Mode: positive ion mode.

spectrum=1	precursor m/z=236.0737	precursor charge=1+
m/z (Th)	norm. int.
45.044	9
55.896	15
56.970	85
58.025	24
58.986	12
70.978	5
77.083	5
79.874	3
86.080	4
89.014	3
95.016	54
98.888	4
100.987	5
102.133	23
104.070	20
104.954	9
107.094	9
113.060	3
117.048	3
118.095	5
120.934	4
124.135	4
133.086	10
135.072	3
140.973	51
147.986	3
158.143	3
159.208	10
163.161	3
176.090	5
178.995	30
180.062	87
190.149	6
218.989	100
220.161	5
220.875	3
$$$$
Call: No confident match or formula. Retention time: 48.0 min.

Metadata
Sample origin: Homo sapiens
MS platform: Orbitrap Eclipse
Study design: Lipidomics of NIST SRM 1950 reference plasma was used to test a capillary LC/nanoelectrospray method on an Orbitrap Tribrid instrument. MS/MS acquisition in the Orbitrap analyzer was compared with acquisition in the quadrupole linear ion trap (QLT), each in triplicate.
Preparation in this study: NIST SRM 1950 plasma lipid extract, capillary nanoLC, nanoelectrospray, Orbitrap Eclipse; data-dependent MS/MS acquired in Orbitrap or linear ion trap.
Method: MS/MS in quadrupole linear ion trap
Material: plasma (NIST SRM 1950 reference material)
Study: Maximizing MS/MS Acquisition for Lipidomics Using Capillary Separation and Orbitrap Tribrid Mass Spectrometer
